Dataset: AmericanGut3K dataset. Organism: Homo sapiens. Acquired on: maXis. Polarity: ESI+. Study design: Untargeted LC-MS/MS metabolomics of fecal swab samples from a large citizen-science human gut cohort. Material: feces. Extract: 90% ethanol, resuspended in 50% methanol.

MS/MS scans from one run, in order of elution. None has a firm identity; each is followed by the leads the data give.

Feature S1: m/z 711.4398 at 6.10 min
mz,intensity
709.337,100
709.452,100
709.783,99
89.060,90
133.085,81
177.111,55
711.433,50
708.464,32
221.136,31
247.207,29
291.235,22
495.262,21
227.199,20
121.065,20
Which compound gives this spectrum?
Low-mass fragments fit 121.065 C8H9O+, 89.060 C4H9O2+. Often a marker: 89.060 (polyethylene glycol unit); isomers are possible.

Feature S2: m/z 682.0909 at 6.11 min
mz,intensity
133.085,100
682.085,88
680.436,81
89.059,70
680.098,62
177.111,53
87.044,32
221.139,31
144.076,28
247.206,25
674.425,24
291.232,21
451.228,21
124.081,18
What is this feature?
Low-mass fragments fit 144.076 C5H10N3O2+, 89.059 C4H9O2+, 87.044 C4H7O2+. Often a marker: 89.059 (polyethylene glycol unit); isomers are possible.

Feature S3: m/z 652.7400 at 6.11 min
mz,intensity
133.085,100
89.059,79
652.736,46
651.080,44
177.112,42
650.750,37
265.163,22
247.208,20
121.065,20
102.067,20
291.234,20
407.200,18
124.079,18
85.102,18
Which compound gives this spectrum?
Low-mass fragments fit 121.065 C8H9O+, 102.067 C3H8N3O+, 89.059 C4H9O2+. Often a marker: 89.059 (polyethylene glycol unit); isomers are possible.

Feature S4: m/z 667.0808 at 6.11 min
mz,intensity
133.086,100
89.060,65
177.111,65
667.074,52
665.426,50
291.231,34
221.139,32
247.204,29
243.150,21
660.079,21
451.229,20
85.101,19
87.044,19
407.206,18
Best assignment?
Low-mass fragments fit 89.060 C4H9O2+, 87.044 C4H7O2+, 85.101 C6H13+. Often a marker: 89.060 (polyethylene glycol unit); isomers are possible.

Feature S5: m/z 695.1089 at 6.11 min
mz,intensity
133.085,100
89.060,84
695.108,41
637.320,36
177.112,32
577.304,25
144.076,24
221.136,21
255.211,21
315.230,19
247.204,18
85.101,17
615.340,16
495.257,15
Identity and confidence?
Low-mass fragments fit 144.076 C5H10N3O2+, 89.060 C4H9O2+, 85.101 C6H13+. Often a marker: 89.060 (polyethylene glycol unit); isomers are possible.

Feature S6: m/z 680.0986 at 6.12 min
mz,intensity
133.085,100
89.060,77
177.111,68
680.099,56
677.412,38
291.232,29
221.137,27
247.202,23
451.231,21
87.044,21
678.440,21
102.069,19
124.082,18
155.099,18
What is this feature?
Low-mass fragments fit 89.060 C4H9O2+, 87.044 C4H7O2+. Often a marker: 89.060 (polyethylene glycol unit); isomers are possible.

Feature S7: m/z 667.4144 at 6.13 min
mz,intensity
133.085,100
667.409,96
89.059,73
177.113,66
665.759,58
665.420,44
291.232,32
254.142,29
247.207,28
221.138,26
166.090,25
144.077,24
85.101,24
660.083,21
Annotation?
Low-mass fragments fit 89.059 C4H9O2+, 85.101 C6H13+. Often a marker: 89.059 (polyethylene glycol unit); isomers are possible.

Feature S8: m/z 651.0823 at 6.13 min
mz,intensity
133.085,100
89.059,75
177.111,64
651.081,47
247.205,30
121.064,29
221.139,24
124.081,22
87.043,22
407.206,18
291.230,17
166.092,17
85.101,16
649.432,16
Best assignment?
Low-mass fragments fit 121.064 C8H9O+, 89.059 C4H9O2+, 85.101 C6H13+. Often a marker: 89.059 (polyethylene glycol unit); isomers are possible.

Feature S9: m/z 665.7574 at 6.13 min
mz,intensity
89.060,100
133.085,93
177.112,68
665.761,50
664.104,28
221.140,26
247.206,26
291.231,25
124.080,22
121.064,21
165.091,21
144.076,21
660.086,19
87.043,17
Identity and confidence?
Low-mass fragments fit 89.060 C4H9O2+. Often a marker: 89.060 (polyethylene glycol unit); isomers are possible.

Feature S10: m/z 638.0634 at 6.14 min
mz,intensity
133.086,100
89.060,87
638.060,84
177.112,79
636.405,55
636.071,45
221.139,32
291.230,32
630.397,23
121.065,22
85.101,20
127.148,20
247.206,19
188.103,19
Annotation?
Low-mass fragments fit 127.148 C9H19+, 121.065 C8H9O+, 89.060 C4H9O2+, 85.101 C6H13+. Often a marker: 89.060 (polyethylene glycol unit); isomers are possible.

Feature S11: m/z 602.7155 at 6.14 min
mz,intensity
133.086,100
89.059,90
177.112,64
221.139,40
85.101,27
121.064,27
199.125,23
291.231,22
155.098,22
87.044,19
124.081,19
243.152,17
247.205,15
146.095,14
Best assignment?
Low-mass fragments fit 121.064 C8H9O+, 89.059 C4H9O2+, 87.044 C4H7O2+, 85.101 C6H13+. Often a marker: 89.059 (polyethylene glycol unit); isomers are possible.

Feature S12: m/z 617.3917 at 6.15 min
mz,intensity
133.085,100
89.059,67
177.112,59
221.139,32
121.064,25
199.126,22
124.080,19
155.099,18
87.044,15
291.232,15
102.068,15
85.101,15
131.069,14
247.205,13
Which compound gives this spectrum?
Low-mass fragments fit 89.059 C4H9O2+, 87.044 C4H7O2+, 85.101 C6H13+. Often a marker: 89.059 (polyethylene glycol unit); isomers are possible.

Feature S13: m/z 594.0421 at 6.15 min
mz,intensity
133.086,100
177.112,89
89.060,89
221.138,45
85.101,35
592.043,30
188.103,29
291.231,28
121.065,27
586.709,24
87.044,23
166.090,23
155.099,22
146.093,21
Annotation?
Low-mass fragments fit 89.060 C4H9O2+, 87.044 C4H7O2+, 85.101 C6H13+. Often a marker: 89.060 (polyethylene glycol unit); isomers are possible.

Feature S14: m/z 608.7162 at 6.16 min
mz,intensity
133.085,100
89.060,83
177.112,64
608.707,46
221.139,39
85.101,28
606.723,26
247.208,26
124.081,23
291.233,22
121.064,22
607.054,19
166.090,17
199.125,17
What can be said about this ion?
Low-mass fragments fit 121.064 C8H9O+, 89.060 C4H9O2+, 85.101 C6H13+. Often a marker: 89.060 (polyethylene glycol unit); isomers are possible.

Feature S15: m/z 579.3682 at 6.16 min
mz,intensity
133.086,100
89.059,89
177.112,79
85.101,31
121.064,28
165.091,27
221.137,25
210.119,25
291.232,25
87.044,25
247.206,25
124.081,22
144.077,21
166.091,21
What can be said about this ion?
Low-mass fragments fit 165.091 C10H13O2+, 144.077 C5H10N3O2+, 89.059 C4H9O2+, 87.044 C4H7O2+, 85.101 C6H13+. Often a marker: 89.059 (polyethylene glycol unit); isomers are possible.

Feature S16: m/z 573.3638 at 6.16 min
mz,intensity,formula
133.085,100,
89.060,95,C4H9O2+
177.112,74,
221.137,40,C10H21O5+
121.064,28,C8H9O+
155.099,26,
291.230,25,
124.080,24,
85.101,22,C6H13+
87.044,22,C4H7O2+
199.126,21,
165.090,21,
247.204,20,
127.148,20,C9H19+
Identity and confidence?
Likely formula C30H52O10 ([M+H]+, ion C30H53O10+). (p = 0.85)

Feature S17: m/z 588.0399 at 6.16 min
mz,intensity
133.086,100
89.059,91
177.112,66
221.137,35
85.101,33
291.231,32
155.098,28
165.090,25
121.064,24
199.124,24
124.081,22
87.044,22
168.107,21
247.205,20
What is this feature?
Low-mass fragments fit 89.059 C4H9O2+, 87.044 C4H7O2+, 85.101 C6H13+. Often a marker: 89.059 (polyethylene glycol unit); isomers are possible.

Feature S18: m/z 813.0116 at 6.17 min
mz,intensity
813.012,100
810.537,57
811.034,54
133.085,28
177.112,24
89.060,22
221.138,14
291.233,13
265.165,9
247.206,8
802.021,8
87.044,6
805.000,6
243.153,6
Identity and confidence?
Low-mass fragments fit 89.060 C4H9O2+, 87.044 C4H7O2+. Often a marker: 89.060 (polyethylene glycol unit); isomers are possible.

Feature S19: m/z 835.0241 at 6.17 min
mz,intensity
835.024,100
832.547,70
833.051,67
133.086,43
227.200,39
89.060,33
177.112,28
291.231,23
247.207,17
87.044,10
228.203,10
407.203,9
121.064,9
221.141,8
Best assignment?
Low-mass fragments fit 121.064 C8H9O+, 89.060 C4H9O2+, 87.044 C4H7O2+. Often a marker: 89.060 (polyethylene glycol unit); isomers are possible.

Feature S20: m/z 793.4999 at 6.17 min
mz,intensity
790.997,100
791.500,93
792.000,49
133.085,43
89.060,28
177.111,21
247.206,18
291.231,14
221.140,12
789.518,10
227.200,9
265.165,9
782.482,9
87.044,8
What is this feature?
Low-mass fragments fit 87.044 C4H7O2+.

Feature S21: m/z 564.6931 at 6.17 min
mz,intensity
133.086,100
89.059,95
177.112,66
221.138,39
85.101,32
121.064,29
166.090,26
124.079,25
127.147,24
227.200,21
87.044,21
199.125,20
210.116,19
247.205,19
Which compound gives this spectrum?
Low-mass fragments fit 121.064 C8H9O+, 89.059 C4H9O2+, 87.044 C4H7O2+, 85.101 C6H13+. Often a marker: 89.059 (polyethylene glycol unit); isomers are possible.

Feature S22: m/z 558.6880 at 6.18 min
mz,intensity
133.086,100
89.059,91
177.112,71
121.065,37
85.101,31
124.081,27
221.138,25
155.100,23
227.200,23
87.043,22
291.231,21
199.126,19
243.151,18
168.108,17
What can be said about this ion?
Low-mass fragments fit 121.065 C8H9O+, 89.059 C4H9O2+, 85.101 C6H13+. Often a marker: 89.059 (polyethylene glycol unit); isomers are possible.

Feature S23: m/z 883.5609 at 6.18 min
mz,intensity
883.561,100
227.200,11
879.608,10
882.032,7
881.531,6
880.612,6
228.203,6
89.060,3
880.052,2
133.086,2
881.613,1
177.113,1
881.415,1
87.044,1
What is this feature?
Tentatively CCCCCCCCCCCC(=O)OCCOCCOCCOCCOCCOCCOCCOCCOCCOCCOCCOCCOCCOCCOCCO or a related isomer (C42H84O17, [M+Na]+).

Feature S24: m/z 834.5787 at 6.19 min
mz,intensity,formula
227.201,100,C14H27O2+
834.580,63,C40H84NO16+ precursor
228.204,15,
133.086,14,
89.059,11,C4H9O2+
833.049,10,
832.551,8,
177.112,5,
817.553,4,
291.233,3,
247.205,3,
221.137,2,
229.205,2,
818.560,2,
Which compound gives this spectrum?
Likely CCCCCCCCCCCC(=O)OCCOCCOCCOCCOCCOCCOCCOCCOCCOCCOCCOCCOCCOCCO or a close isomer (C40H80O16, [M+NH4]+). Likely class: Fatty Acyls. (p = 0.76).
Structure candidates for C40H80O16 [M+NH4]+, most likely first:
CCCCCCCCCCCC(=O)OCCOCCOCCOCCOCCOCCOCCOCCOCCOCCOCCOCCOCCOCCO 0.76
not listed 0.24

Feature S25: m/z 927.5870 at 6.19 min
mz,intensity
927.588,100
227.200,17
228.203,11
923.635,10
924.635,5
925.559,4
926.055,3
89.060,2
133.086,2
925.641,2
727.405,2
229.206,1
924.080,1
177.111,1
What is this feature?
Ion formula probably C44H88NaO18+. This scan alone may not settle the call.

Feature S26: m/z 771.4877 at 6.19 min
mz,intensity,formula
227.200,100,C14H27O2+
768.987,44,
769.487,38,
133.086,28,
769.987,21,
89.059,19,C4H9O2+
228.205,18,
177.112,15,
221.138,10,C10H21O5+
291.232,7,C19H31O2+
247.204,5,
243.152,5,
165.092,4,
87.045,4,
What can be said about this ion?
Ion formula probably C39H72NaO13+. This scan alone may not settle the call. (p = 0.71).
Structure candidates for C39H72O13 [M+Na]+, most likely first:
CCCCCCCCCc1ccc(OCCOCCOCCOCCOCCOCCOCCOCCOCCOCCOCCOCCO)cc1 0.30
CCCCCCC(C)(C)c1ccc(OCCOCCOCCOCCOCCOCCOCCOCCOCCOCCOCCOCCO)cc1 0.05
not listed 0.65

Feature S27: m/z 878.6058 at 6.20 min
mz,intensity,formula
227.201,100,C14H27O2+
878.607,46,C42H88NO17+ precursor
228.204,15,
133.086,10,
89.060,7,C4H9O2+
177.112,3,
861.575,2,
876.571,2,
877.078,1,
271.225,1,
87.044,1,
229.208,1,
683.382,1,
131.070,1,
Identity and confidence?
Likely CCCCCCCCCCCC(=O)OCCOCCOCCOCCOCCOCCOCCOCCOCCOCCOCCOCCOCCOCCOCCO or a close isomer (C42H84O17, [M+NH4]+). (p = 0.76).
Structure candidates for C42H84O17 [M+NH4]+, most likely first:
CCCCCCCCCCCC(=O)OCCOCCOCCOCCOCCOCCOCCOCCOCCOCCOCCOCCOCCOCCOCCO 0.76
not listed 0.24

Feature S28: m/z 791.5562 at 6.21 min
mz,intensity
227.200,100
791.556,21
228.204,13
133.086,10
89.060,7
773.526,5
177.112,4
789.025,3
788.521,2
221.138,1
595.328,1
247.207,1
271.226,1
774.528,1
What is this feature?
Tentatively CCCCCCCCCCCC(=O)OCCOCCOCCOCCOCCOCCOCCOCCOCCOCCOCCOCCOCCO or a related isomer (C38H76O15, [M+NH4]+). The selected precursor is its M+1 isotope peak. (p = 0.59)

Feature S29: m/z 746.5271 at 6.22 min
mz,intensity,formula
227.201,100,C14H27O2+
746.527,79,C36H76NO14+ precursor
228.204,15,
133.086,9,
729.500,9,C36H73O14+ (NH3 lost)
89.060,8,C4H9O2+
177.112,5,
730.503,3,
744.493,3,
221.138,2,
744.999,2,
291.231,1,
229.207,1,
265.166,1,
Identity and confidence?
Likely CCCCCCCCCCCC(=O)OCCOCCOCCOCCOCCOCCOCCOCCOCCOCCOCCOCCO or a close isomer (C36H72O14, [M+NH4]+). Likely class: Fatty Acyls. (p = 0.72).
Structure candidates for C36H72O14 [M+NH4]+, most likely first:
CCCCCCCCCCCC(=O)OCCOCCOCCOCCOCCOCCOCCOCCOCCOCCOCCOCCO 0.72
not listed 0.28
